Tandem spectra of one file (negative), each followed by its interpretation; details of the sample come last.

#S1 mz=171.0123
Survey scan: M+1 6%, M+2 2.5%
strong (>30%): 171.0124 [C7H7O3S- precursor]
weak (<5%): 70.0046 76.0380 79.9571 81.9961 95.0136 [C5H3O2- (loss of C2H4OS)] 107.0503 [C7H7O- (loss of O2S)]
-> [M-H]- of C7H8O3S; best candidate, uncertain: p-Toluenesulfonic acid, Cc1ccc(S(=O)(=O)O)cc1. Confidence 0.56. RT = 4.7 min.
Structure candidates for C7H8O3S [M-H]-, most likely first: p-Toluenesulfonic acid, Cc1ccc(S(=O)(=O)O)cc1: 56% | 2-Methylbenzenesulfonic acid, Cc1ccccc1S(=O)(=O)O: 22% | 3-methylbenzenesulfonic acid, Cc1cccc(S(=O)(=O)O)c1: 7% | something else: 15%

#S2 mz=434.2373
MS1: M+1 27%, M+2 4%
strong (>30%): 434.2376 [C24H36NO4S- precursor]
medium (5-30%): 79.9571 124.0075 [C2H6NO3S-]
weak (<5%): 80.9650 [HO3S-] 106.9809 [C2H3O3S-] 150.9209 206.0491 [C7H12NO4S-] 245.0735 258.0805 [C11H16NO4S-] 286.1118 [C13H20NO4S-] 378.1755 [C20H28NO4S- (loss of C4H8)]
-> Tentatively the lipid FA 22:6 amide of taurine (C24H37NO4S, [M-H]-). Confidence 0.78. RT = 4.7 min

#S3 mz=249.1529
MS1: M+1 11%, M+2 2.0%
strong (>30%): 249.1531 [C12H25O3S- precursor]
medium (5-30%): 79.9571
weak (<5%): 62.0718 75.9010 80.9651 [HO3S-] 156.9809 178.9903
-> C12H25O3S-; most likely C12H26O3S as [M-H]-. No structure assigned. Likely class: Organic sulfonic acids and derivatives. Confidence 0.86. RT = 4.7 min.
Structure candidates for C12H26O3S [M-H]-, most likely first: 1-dodecanesulfonic acid, CCCCCCCCCCCCS(=O)(=O)O: 46% | 2-ethyldecane-1-sulfonic acid, CCCCCCCCC(CC)CS(=O)(=O)O: 6% | 2-methylundecane-1-sulfonic acid, CCCCCCCCCC(C)CS(=O)(=O)O: 6% | 2-butyloctane-1-sulfonic acid, CCCCCCC(CCCC)CS(=O)(=O)O: 3% | something else: 39%

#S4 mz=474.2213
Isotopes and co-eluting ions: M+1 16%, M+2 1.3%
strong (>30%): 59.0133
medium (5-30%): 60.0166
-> Tentative composition C26H33O8-. What was isolated is the M+1 isotope of that ion. Confidence 0.70. RT = 4.7 min

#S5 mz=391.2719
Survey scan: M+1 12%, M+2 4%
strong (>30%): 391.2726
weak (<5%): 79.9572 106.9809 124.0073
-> [M-H]- of C20H41NO4S; a weak lead is Tau-C18:0, CCCCCCCCCCCCCCCCCC(=O)NCCS(=O)(=O)O or something close to it. What was isolated is the M+1 isotope of that ion. Confidence 0.62. RT = 4.7 min

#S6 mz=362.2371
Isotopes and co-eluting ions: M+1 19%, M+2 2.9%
strong (>30%): 362.2376 [C18H36NO4S- precursor]
weak (<5%): 79.9571 80.9649 [HO3S-] 106.9809 [C2H3O3S-] 124.0075 [C2H6NO3S-]
-> Likely Tau-C16:0, CCCCCCCCCCCCCCCC(=O)NCCS(=O)(=O)O or a close isomer (C18H37NO4S, [M-H]-). Confidence 0.81. RT = 4.8 min.
Structure candidates for C18H37NO4S [M-H]-, most likely first: Tau-C16:0, CCCCCCCCCCCCCCCC(=O)NCCS(=O)(=O)O: 81% | something else: 19%

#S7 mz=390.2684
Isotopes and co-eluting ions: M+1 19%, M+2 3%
strong (>30%): 390.2692 [C20H40NO4S- precursor]
weak (<5%): 79.9572 80.9650 [HO3S-] 106.9809 [C2H3O3S-] 124.0074 [C2H6NO3S-]
-> [M-H]- of C20H41NO4S; a weak lead is Tau-C18:0, CCCCCCCCCCCCCCCCCC(=O)NCCS(=O)(=O)O or something close to it. Likely class: Fatty Acyls. Confidence 0.60. RT = 4.8 min.
Structure candidates for C20H41NO4S [M-H]-, most likely first: Tau-C18:0, CCCCCCCCCCCCCCCCCC(=O)NCCS(=O)(=O)O: 60% | something else: 40%

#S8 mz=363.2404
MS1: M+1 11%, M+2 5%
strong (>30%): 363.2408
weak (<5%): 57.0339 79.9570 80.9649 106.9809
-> Likely Tau-C16:0, CCCCCCCCCCCCCCCC(=O)NCCS(=O)(=O)O or a close isomer (C18H37NO4S, [M-H]-). What was isolated is the M+1 isotope of that ion. Confidence 0.75. RT = 4.8 min

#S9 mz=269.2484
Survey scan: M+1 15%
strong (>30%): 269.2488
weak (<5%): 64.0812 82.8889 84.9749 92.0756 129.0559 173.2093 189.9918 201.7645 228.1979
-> Tentative composition C17H33O2-. RT = 4.9 min

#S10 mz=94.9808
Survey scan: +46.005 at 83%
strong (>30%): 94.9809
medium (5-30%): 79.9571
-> [M-H]- of CH4O3S; a weak lead is Methanesulfonic acid, CS(=O)(=O)O or something close to it. Confidence 0.51. RT = 5.0 min.
Structure candidates for CH4O3S [M-H]-, most likely first: Methanesulfonic acid, CS(=O)(=O)O: 48% | something else: 52%

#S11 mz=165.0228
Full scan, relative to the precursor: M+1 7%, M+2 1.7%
strong (>30%): 165.0229 [C5H9O4S- precursor]
medium (5-30%): 78.9857 [CH3O2S- (loss of C4H6O2)] 79.9571 80.9650 [HO3S- (loss of C5H8O)] 94.9808 [CH3O3S- (loss of C4H6O)] 121.0660 149.0098
weak (<5%): 63.9619 93.0345 104.8876 105.8585 121.0292 127.8976
-> C5H9O4S-; most likely C5H10O4S as [M-H]-. No structure assigned. Confidence 0.89. RT = 5.0 min.
Structure candidates for C5H10O4S [M-H]-, most likely first: C=CCC(O)CS(=O)(=O)O (in silico): 9% | 4-oxopentane-1-sulfonic acid, CC(=O)CCCS(=O)(=O)O: 9% | C=C(C)C(O)CS(=O)(=O)O (in silico): 4% | something else: 78%

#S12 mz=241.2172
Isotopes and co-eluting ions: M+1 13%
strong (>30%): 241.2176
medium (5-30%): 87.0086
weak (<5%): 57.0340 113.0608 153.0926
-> Tentative composition C15H29O2-. A better scan would help confirm this. RT = 5.1 min

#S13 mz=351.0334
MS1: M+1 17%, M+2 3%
strong (>30%): 351.0337 [C19H11O5S- precursor]
medium (5-30%): 287.0718 [C19H11O3- (loss of O2S)]
weak (<5%): 255.2329
-> C19H11O5S-; most likely C19H12O5S as [M-H]-. No structure assigned. Confidence 0.96. RT = 5.1 min.
Structure candidates for C19H12O5S [M-H]-, most likely first: 2-(3-oxoxanthen-9-yl)benzenesulfonic acid, O=c1ccc2c(-c3ccccc3S(=O)(=O)O)c3ccccc3oc-2c1: 26% | O=S1(=O)OC2(c3ccccc3Oc3cc(O)ccc32)c2ccccc21 (in silico): 4% | 2-(dibenzofuran-2-carbonyl)benzenesulfonic acid, O=C(c1ccc2oc3ccccc3c2c1)c1ccccc1S(=O)(=O)O: 4% | something else: 66%

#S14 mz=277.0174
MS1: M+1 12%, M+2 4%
strong (>30%): 93.0345 [C6H5O-]
medium (5-30%): 277.0178 [C13H9O5S- precursor]
weak (<5%): 134.0375
-> C13H9O5S-; most likely C13H10O5S as [M-H]-. No structure assigned. Confidence 0.78. RT = 5.2 min.
Structure candidates for C13H10O5S [M-H]-, most likely first: 2-phenoxycarbonylbenzenesulfonic acid, O=C(Oc1ccccc1)c1ccccc1S(=O)(=O)O: 31% | 4-phenoxycarbonylbenzenesulfonic acid, O=C(Oc1ccccc1)c1ccc(S(=O)(=O)O)cc1: 8% | something else: 61%

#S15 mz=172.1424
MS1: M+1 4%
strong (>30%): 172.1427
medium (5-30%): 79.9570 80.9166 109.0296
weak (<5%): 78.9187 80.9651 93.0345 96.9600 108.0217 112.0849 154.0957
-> Tentative composition C10H19O2-. What was isolated is the M+1 isotope of that ion. RT = 5.2 min

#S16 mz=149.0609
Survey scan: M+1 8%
strong (>30%): 105.0710 [C8H9- (loss of CO2)] 149.0610 [C9H9O2- precursor]
weak (<5%): 91.6321
-> C9H9O2-; most likely C9H10O2 as [M-H]-. No structure assigned. A better scan would help confirm this. Confidence 0.87. RT = 5.3 min

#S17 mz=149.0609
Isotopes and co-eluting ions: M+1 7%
strong (>30%): 105.0710 [C8H9- (loss of CO2)] 149.0610 [C9H9O2- precursor]
-> C9H9O2-; most likely C9H10O2 as [M-H]-. No structure assigned. A better scan would help confirm this. Confidence 0.87. RT = 5.4 min

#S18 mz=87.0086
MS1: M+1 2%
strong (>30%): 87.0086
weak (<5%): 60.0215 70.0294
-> The ion is C3H3O3-. May be an in-source fragment. RT = 5.4 min

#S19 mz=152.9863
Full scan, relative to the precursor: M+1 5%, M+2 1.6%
strong (>30%): 120.9602 [C2HO4S- (loss of CH4O)] 152.9866 [C3H5O5S- precursor]
medium (5-30%): 61.9879 76.9699 [CHO2S- (loss of C2H4O3)] 79.9571
-> [M-H]- of C3H6O5S; best candidate, uncertain: 2-methoxy-2-oxoethanesulfonic acid, COC(=O)CS(=O)(=O)O. Confidence 0.54. RT = 6.7 min.
Structure candidates for C3H6O5S [M-H]-, most likely first: 2-methoxy-2-oxoethanesulfonic acid, COC(=O)CS(=O)(=O)O: 54% | something else: 46%

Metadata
Sample origin: Mus musculus
Acquired on: Thermo Exactive Plus Orbitrap
Material: bone marrow-derived macrophages
Time: 9 h
Genotype: wild type
Treatment: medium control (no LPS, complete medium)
Method: HILIC, negative mode
This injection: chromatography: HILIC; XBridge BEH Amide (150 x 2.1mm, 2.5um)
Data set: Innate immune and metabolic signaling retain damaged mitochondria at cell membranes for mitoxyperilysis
